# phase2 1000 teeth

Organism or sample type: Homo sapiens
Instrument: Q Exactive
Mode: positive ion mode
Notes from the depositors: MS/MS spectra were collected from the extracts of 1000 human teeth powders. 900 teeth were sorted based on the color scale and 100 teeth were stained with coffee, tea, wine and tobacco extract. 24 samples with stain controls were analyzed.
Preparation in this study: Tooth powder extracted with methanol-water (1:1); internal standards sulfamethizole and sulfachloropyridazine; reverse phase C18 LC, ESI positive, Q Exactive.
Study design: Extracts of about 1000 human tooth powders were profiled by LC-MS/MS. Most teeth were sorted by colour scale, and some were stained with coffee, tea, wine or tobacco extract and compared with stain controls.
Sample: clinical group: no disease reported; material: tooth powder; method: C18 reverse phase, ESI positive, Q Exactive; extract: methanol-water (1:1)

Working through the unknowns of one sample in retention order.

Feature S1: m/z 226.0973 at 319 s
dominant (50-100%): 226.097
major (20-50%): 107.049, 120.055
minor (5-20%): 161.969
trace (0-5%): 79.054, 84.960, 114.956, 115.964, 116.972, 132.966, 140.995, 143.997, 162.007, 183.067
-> [M+H]+ of C13H11N3O, probably Drometrizole, Cc1ccc(O)c(-n2nc3ccccc3n2)c1. Likely class: Azoles. A better scan would help confirm this. Estimated probability 0.81.
Candidates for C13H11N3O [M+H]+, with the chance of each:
Drometrizole, Cc1ccc(O)c(-n2nc3ccccc3n2)c1, p=81%
3-(benzotriazol-2-yl)-4-methylphenol, Cc1ccc(O)cc1-n1nc2ccccc2n1, p=3%
not listed, p=16%
Peaks:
226.097 precursor
183.067 C12H9NO+•
120.055 C6H6N3+ (*n1nc2ccccc2n1)
107.049 C7H7O+ (*c1cc(C)ccc1O)
79.054 C6H7+

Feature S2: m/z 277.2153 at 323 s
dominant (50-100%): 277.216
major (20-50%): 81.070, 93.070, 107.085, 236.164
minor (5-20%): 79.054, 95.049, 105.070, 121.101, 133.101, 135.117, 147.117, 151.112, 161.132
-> Composition C18H29O2+; not identified further. Estimated probability 1.00.
Peaks:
277.216 precursor
161.132 C12H17+
151.112 C10H15O+
147.117 C11H15+
135.117 C10H15+
133.101 C10H13+
121.101 C9H13+
107.085 C8H11+
105.070 C8H9+
95.049 C6H7O+
93.070 C7H9+
81.070 C6H9+
79.054 C6H7+

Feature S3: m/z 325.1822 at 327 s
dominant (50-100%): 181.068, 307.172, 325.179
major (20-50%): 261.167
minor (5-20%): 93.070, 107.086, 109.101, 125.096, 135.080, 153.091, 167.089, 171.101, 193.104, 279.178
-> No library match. Ranked ion formulas (unconfirmed): C18H29O3S+ 0.89. If C18H29O3S+: main product ions: 307.172 C18H27O2S+, 279.178 C17H27OS+, 261.167 C17H25S+, 193.104 C12H17S+, 181.068 C10H13OS+, 171.101 C9H15O3+, 167.089 C10H15S+, 153.091 C9H13O2+, 135.080 C9H11O+, 125.096 C8H13O+, 109.101 C8H13+, 107.086 C8H11+, 93.070 C7H9+. Neutral losses: H2O to 307.172, CH2O2 to 279.178, CH2O2 + H2O to 261.167.

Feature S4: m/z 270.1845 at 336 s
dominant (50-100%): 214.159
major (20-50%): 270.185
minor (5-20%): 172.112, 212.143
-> C18H24NO+; most likely C18H23NO as [M+H]+. No structure assigned. Likely class: Indoles and derivatives. Estimated probability 0.88.
Peaks:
270.185 precursor
214.159 C15H20N+ (loss of C3H4O)
212.143 C15H18N+ (loss of C3H6O)
172.112 C12H14N+ (loss of C6H10O)

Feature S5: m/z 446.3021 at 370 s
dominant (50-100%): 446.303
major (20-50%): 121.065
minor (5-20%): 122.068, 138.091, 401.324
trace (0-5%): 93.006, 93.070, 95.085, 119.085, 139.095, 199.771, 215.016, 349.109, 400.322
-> C28H41NNaO2+; most likely C28H41NO2 as [M+Na]+. No structure assigned. Estimated probability 0.75.
Peaks:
446.303 precursor
138.091 C8H12NO+
121.065 C8H9O+
119.085 C9H11+
95.085 C7H11+

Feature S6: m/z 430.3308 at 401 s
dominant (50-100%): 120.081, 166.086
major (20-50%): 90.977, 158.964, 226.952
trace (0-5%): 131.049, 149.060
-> Tentatively the lipid FA 18:1 amide of phenylalanine (C27H43NO3, [M+H]+). Estimated probability 0.51.
Peaks:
166.086 C9H12NO2+
120.081 C8H10N+

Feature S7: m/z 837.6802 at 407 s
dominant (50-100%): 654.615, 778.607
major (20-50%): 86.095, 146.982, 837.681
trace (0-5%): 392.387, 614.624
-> Likely the lipid SM 42:1;O2 (C47H95N2O6P, [M+Na]+). Estimated probability 0.84.
Peaks:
837.681 precursor
778.607 C44H86NNaO6P+ (loss of C3H9N)
146.982 C2H5NaO4P+
86.095 C5H12N+

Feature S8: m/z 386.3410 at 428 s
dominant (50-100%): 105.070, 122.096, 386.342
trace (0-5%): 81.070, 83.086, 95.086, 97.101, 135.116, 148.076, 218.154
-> Tentatively the lipid FA 18:1 amide of phenethylamine (C26H43NO, [M+H]+). Estimated probability 0.54.
Peaks:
386.342 precursor
148.076 C9H10NO+
122.096 C8H12N+
105.070 C8H9+

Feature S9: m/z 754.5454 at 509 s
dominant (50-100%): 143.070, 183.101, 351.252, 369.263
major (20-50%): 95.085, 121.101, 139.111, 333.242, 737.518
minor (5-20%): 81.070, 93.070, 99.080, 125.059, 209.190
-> Best ion formula, uncertain: C42H76NO10+. Estimated probability 0.90.
Peaks:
737.518 C42H73O10+ (loss of NH3)
369.263 C21H37O5+
351.252 C21H35O4+
333.242 C21H33O3+
209.190 C14H25O+
183.101 C10H15O3+
143.070 C7H11O3+
139.111 C9H15O+
125.059 C7H9O2+
121.101 C9H13+
99.080 C6H11O+
95.085 C7H11+
93.070 C7H9+
81.070 C6H9+
